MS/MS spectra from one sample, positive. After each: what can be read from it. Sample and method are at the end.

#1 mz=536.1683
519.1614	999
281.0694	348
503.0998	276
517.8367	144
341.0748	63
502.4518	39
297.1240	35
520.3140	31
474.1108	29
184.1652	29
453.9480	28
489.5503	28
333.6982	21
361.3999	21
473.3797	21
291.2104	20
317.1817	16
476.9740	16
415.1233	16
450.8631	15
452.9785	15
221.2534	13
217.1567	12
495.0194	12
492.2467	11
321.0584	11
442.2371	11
Reads as siloxane background ion. This scan alone may not settle the call. (p = 0.89). Retention time: 0.9 min.

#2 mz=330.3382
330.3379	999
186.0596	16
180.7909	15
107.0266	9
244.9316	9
Best ion formula, uncertain: C20H44NO2+. Retention time: 0.9 min.

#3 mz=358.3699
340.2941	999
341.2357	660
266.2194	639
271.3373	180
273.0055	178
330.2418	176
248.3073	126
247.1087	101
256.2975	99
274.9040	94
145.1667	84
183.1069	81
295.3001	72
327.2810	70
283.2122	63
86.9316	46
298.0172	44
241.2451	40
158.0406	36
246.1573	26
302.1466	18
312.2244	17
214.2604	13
Ion formula C22H48NO2+; adduct and structure open. This scan alone may not settle the call. Some main peaks are unassigned, so the spectrum may be mixed. Retention time: 1.0 min.

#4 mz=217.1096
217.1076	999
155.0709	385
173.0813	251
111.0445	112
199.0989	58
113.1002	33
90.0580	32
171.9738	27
Losses from the precursor: H2O to 199.0989. Small ions: 155.0709 C8H11O3+. Formula: undetermined. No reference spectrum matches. Retention time: 1.0 min.

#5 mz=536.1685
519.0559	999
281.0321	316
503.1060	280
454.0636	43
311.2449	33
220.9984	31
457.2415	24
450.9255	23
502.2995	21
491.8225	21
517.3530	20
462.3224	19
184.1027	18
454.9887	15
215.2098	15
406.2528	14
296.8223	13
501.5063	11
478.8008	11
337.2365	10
Reads as siloxane background ion. This scan alone may not settle the call. (p = 0.93). Retention time: 1.1 min.

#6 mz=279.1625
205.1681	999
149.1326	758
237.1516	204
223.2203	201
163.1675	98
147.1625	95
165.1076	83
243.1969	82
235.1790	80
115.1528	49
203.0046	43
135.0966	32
Losses from the precursor: C2H2O to 237.1516. Small ions: 149.1326 C11H17+. Formula: undetermined. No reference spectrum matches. Retention time: 1.1 min.

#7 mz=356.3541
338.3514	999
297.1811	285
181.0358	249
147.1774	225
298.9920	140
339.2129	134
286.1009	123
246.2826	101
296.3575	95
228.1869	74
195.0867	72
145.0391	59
Best ion formula, uncertain: C22H46NO2+. Some main peaks are unassigned, so the spectrum may be mixed. Retention time: 1.1 min.

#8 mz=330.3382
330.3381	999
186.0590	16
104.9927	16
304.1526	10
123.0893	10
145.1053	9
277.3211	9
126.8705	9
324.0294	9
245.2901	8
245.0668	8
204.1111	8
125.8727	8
Best ion formula, uncertain: C20H44NO2+. This scan alone may not settle the call. Retention time: 1.1 min.

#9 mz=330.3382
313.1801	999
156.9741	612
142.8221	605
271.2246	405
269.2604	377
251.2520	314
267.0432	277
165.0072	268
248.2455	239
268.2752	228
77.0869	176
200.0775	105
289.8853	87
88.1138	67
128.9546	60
Best ion formula, uncertain: C20H44NO2+. Some main peaks are unassigned, so the spectrum may be mixed. Retention time: 1.1 min.

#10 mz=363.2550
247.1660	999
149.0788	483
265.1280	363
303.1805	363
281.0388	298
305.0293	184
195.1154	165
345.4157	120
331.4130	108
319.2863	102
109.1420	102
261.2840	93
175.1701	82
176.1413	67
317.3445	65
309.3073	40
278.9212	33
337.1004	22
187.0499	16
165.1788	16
Best ion formula, uncertain: C22H35O4+. This scan alone may not settle the call. Some main peaks are unassigned, so the spectrum may be mixed. Retention time: 1.2 min.

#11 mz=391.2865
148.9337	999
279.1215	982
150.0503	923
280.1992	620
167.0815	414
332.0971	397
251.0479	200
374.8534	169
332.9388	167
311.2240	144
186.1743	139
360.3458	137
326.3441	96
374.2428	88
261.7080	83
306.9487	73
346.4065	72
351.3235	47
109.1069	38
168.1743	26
Best ion formula, uncertain: C24H39O4+. This scan alone may not settle the call. Some main peaks are unassigned, so the spectrum may be mixed. Retention time: 1.2 min.

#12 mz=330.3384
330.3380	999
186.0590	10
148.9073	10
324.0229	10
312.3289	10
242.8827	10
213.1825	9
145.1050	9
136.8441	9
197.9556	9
Best ion formula, uncertain: C20H44NO2+. This scan alone may not settle the call. Retention time: 1.3 min.

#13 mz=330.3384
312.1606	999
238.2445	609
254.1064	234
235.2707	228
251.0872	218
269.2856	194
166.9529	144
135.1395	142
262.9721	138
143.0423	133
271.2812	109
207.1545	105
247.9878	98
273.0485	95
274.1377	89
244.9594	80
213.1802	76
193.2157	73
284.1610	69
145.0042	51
Best ion formula, uncertain: C20H44NO2+. Some main peaks are unassigned, so the spectrum may be mixed. Retention time: 1.3 min.

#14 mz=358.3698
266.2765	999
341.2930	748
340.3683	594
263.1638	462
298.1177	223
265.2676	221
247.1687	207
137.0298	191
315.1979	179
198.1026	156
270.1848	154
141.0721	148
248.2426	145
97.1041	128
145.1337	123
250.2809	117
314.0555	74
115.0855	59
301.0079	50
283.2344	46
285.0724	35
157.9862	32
Best ion formula, uncertain: C22H48NO2+. This scan alone may not settle the call. Some main peaks are unassigned, so the spectrum may be mixed. Retention time: 1.3 min.

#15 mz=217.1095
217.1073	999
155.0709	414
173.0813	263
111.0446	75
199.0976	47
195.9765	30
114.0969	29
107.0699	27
Small ions: 155.0709 C8H11O3+, 111.0446 C6H7O2+. Formula: undetermined. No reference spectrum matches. Retention time: 1.4 min.

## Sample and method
Organism or sample type: Homo sapiens
MS platform: LTQ Orbitrap Velos
Preparation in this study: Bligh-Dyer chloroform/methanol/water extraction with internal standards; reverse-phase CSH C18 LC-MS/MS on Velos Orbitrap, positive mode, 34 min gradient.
Material: cells
Time: 48 h
Treatment: viral protein orf9c plasmid
Strain: HEK293T
Data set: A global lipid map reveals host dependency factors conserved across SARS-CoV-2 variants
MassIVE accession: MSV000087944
